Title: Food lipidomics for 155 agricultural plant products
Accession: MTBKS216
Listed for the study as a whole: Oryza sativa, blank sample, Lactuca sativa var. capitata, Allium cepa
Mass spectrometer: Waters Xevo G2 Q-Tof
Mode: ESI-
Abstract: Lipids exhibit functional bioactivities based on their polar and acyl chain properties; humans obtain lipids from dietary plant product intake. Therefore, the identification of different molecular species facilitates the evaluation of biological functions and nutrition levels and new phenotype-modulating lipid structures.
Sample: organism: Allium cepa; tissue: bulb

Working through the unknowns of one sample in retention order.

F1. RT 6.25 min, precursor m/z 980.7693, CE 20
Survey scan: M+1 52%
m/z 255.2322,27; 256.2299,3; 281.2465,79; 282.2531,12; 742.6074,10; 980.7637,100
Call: Likely formula C57H108NO9P ([M-H]-, ion C57H107NO9P-). Class: Glycerophospholipids. (p = 0.84).
Structure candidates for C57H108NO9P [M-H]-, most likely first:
  10% CCCCCCCCC=CCCCCCCCC(=O)NCCOP(=O)(O)OCC(COC(=O)CCCCCCCC=CCCCCCCCC)OC(=O)CCCCCCCCCCCCCCC
  9% CCCCCCCCC=CCCCCCCCC(=O)NCCOP(=O)(O)OCC(COC(=O)CCCCCCCCCCCCCCC)OC(=O)CCCCCCCC=CCCCCCCCC
  3% CCCCCCCCC=CCCCCCCCC(=O)OCC(COP(=O)(O)OCCNC(=O)CCCCCCCCCCCCCCC)OC(=O)CCCCCCCC=CCCCCCCCC
  78% none of these

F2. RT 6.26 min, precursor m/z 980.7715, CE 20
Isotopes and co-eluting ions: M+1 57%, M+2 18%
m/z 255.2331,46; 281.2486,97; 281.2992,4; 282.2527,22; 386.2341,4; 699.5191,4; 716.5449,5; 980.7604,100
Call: Likely formula C57H108NO9P ([M-H]-, ion C57H107NO9P-). Class: Glycerophospholipids. (p = 0.85).
Structure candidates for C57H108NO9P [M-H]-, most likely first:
  10% CCCCCCCCC=CCCCCCCCC(=O)NCCOP(=O)(O)OCC(COC(=O)CCCCCCCC=CCCCCCCCC)OC(=O)CCCCCCCCCCCCCCC
  9% CCCCCCCCC=CCCCCCCCC(=O)NCCOP(=O)(O)OCC(COC(=O)CCCCCCCCCCCCCCC)OC(=O)CCCCCCCC=CCCCCCCCC
  3% CCCCCCCCC=CCCCCCCCC(=O)OCC(COP(=O)(O)OCCNC(=O)CCCCCCCCCCCCCCC)OC(=O)CCCCCCCC=CCCCCCCCC
  78% none of these

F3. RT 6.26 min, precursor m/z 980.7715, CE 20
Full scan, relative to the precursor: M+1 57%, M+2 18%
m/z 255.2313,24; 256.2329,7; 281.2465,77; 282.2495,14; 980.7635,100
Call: Likely formula C57H108NO9P ([M-H]-, ion C57H107NO9P-). (p = 0.85).
Structure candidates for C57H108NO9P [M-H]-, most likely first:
  10% CCCCCCCCC=CCCCCCCCC(=O)NCCOP(=O)(O)OCC(COC(=O)CCCCCCCC=CCCCCCCCC)OC(=O)CCCCCCCCCCCCCCC
  9% CCCCCCCCC=CCCCCCCCC(=O)NCCOP(=O)(O)OCC(COC(=O)CCCCCCCCCCCCCCC)OC(=O)CCCCCCCC=CCCCCCCCC
  3% CCCCCCCCC=CCCCCCCCC(=O)OCC(COP(=O)(O)OCCNC(=O)CCCCCCCCCCCCCCC)OC(=O)CCCCCCCC=CCCCCCCCC
  78% none of these

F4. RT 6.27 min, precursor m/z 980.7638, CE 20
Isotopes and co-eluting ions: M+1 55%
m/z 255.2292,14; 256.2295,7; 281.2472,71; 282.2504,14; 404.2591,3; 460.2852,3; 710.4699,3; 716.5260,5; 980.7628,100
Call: Peaks explained: 716.5260 C39H75NO8P-, 710.4699 C39H69NO8P-, 281.2472 C18H33O2-, 256.2295 C15H30NO2-. Likely formula C57H108NO9P ([M-H]-, ion C57H107NO9P-). Class: Glycerophospholipids. (p = 0.84).
Structure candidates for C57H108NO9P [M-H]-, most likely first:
  10% CCCCCCCCC=CCCCCCCCC(=O)NCCOP(=O)(O)OCC(COC(=O)CCCCCCCC=CCCCCCCCC)OC(=O)CCCCCCCCCCCCCCC
  9% CCCCCCCCC=CCCCCCCCC(=O)NCCOP(=O)(O)OCC(COC(=O)CCCCCCCCCCCCCCC)OC(=O)CCCCCCCC=CCCCCCCCC
  3% CCCCCCCCC=CCCCCCCCC(=O)OCC(COP(=O)(O)OCCNC(=O)CCCCCCCCCCCCCCC)OC(=O)CCCCCCCC=CCCCCCCCC
  78% none of these

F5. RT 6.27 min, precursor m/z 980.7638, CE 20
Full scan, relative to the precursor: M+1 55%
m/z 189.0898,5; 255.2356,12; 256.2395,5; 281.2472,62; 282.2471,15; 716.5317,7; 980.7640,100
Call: Likely formula C57H108NO9P ([M-H]-, ion C57H107NO9P-). (p = 0.83).
Structure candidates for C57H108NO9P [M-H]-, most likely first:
  10% CCCCCCCCC=CCCCCCCCC(=O)NCCOP(=O)(O)OCC(COC(=O)CCCCCCCC=CCCCCCCCC)OC(=O)CCCCCCCCCCCCCCC
  9% CCCCCCCCC=CCCCCCCCC(=O)NCCOP(=O)(O)OCC(COC(=O)CCCCCCCCCCCCCCC)OC(=O)CCCCCCCC=CCCCCCCCC
  3% CCCCCCCCC=CCCCCCCCC(=O)OCC(COP(=O)(O)OCCNC(=O)CCCCCCCCCCCCCCC)OC(=O)CCCCCCCC=CCCCCCCCC
  78% none of these

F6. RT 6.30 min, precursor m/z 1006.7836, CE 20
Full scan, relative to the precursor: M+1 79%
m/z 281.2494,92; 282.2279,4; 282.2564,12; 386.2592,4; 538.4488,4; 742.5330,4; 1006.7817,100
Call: Tentative composition C59H109NO9P-. (p = 0.72).
Structure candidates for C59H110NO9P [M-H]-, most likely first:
  17% CCCCCCCCC=CCCCCCCCC(=O)NCCOP(=O)(O)OCC(COC(=O)CCCCCCCC=CCCCCCCCC)OC(=O)CCCCCCCC=CCCCCCCCC
  3% CCCCCCCCC=CCCCCCCCC(=O)OCC(COP(=O)(O)OC(CN)C(=O)CCCCCCCC=CCCCCCCCC)OC(=O)CCCCCCCC=CCCCCCCCC
  80% none of these

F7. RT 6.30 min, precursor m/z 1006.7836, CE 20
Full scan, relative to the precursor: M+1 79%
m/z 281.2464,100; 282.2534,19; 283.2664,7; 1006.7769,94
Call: Tentative composition C59H109NO9P-. A better scan would help confirm this. (p = 0.70).
Structure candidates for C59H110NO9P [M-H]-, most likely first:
  11% CCCCCCCCC=CCCCCCCCC(=O)NCCOP(=O)(O)OCC(COC(=O)CCCCCCCC=CCCCCCCCC)OC(=O)CCCCCCCC=CCCCCCCCC
  89% none of these

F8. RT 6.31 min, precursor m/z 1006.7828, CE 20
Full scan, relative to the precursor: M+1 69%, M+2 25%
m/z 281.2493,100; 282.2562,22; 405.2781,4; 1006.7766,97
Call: Tentative composition C59H109NO9P-. A better scan would help confirm this. (p = 0.70).
Structure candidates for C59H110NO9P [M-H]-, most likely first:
  11% CCCCCCCCC=CCCCCCCCC(=O)NCCOP(=O)(O)OCC(COC(=O)CCCCCCCC=CCCCCCCCC)OC(=O)CCCCCCCC=CCCCCCCCC
  89% none of these
